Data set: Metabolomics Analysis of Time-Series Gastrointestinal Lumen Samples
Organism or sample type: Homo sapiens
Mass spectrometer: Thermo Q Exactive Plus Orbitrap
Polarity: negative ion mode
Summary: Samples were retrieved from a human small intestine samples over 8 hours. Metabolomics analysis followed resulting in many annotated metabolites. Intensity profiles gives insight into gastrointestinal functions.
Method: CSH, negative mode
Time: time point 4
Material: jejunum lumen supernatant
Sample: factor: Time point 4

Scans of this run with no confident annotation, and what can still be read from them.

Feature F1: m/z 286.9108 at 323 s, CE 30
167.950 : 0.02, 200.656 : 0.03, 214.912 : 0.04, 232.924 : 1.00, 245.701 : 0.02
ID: Likely inorganic or metal-containing ion. This scan alone may not settle the call. Confidence 0.78.

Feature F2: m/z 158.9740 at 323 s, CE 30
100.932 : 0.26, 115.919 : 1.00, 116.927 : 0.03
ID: Likely inorganic or metal-containing ion. Confidence 0.80.

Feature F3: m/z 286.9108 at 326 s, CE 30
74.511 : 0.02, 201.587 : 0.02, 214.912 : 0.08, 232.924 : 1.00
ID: Likely inorganic or metal-containing ion. This scan alone may not settle the call. Confidence 0.78.

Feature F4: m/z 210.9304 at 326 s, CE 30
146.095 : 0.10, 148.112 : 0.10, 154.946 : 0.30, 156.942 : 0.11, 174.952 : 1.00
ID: Likely inorganic or metal-containing ion. Confidence 0.80.

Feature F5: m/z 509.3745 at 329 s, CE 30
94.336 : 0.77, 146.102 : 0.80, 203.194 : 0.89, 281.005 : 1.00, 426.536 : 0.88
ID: Ion formula probably C31H54ClO3-. This ion alone may not settle the call. Some main peaks are unassigned, so the spectrum may be mixed.

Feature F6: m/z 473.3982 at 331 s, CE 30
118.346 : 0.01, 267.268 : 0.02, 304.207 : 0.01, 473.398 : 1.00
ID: The ion is C31H53O3-. This scan alone may not settle the call.

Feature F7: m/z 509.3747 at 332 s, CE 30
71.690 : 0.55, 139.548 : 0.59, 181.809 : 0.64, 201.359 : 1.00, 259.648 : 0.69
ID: The ion is C31H54ClO3-. This ion alone may not settle the call. Some main peaks are unassigned, so the spectrum may be mixed.

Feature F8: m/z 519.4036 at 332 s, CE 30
91.752 : 0.02, 473.398 : 1.00 C31H53O3- (CH2O2 lost)
ID: The ion is C32H55O5-. This scan alone may not settle the call. Confidence 0.95.

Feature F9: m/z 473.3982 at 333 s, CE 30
144.929 : 0.01, 157.022 : 0.01, 267.268 : 0.02 C18H35O-, 311.294 : 0.01 C20H39O2-, 473.398 : 1.00 C31H53O3- (precursor)
ID: Ion C31H53O3-, likely [M-H]- of C31H54O3; structure open. Confidence 0.75.
Possible structures for C31H54O3 [M-H]- (probability): octadecyl 3-(3-butan-2-yl-4-hydroxyphenyl)propanoate, CCCCCCCCCCCCCCCCCCOC(=O)CCc1ccc(O)c(C(C)CC)c1 (0.23); octadecyl 2-[(4-hydroxyphenyl)methyl]-3,3-dimethylbutanoate, CCCCCCCCCCCCCCCCCCOC(=O)C(Cc1ccc(O)cc1)C(C)(C)C (0.11); octadecyl 3-(4-hydroxyphenyl)-4,4-dimethylpentanoate, CCCCCCCCCCCCCCCCCCOC(=O)CC(c1ccc(O)cc1)C(C)(C)C (0.09); octadecyl 3-(4-hydroxyphenyl)heptanoate, CCCCCCCCCCCCCCCCCCOC(=O)CC(CCCC)c1ccc(O)cc1 (0.08); octadecyl 3-(2-butyl-4-hydroxyphenyl)propanoate, CCCCCCCCCCCCCCCCCCOC(=O)CCc1ccc(O)cc1CCCC (0.06); something else (0.43)

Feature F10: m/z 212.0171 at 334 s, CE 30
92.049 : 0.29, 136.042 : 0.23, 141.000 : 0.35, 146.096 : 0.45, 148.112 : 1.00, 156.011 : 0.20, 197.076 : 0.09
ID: No annotation. The spectrum may be mixed.

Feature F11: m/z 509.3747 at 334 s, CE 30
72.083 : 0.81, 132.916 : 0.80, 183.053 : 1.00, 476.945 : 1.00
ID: The ion is C31H54ClO3-. This ion alone may not settle the call. Some main peaks are unassigned, so the spectrum may be mixed.

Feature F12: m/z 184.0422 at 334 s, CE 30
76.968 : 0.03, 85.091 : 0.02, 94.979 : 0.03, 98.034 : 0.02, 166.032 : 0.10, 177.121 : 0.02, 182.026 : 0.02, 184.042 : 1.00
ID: Precursor loses H2O to 166.032.

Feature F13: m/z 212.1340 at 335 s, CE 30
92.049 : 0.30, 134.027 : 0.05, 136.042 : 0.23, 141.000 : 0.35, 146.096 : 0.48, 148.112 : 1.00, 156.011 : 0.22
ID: Unassigned. The spectrum may be mixed.

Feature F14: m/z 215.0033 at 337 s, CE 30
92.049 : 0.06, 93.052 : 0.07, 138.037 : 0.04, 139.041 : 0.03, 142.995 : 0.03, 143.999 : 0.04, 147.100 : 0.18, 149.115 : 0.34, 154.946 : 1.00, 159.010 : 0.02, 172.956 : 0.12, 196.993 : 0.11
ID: Not annotated. The spectrum may be mixed.

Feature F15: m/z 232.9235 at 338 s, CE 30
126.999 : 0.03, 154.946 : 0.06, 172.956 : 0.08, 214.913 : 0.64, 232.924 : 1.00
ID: Likely inorganic or metal-containing ion. Confidence 0.80.
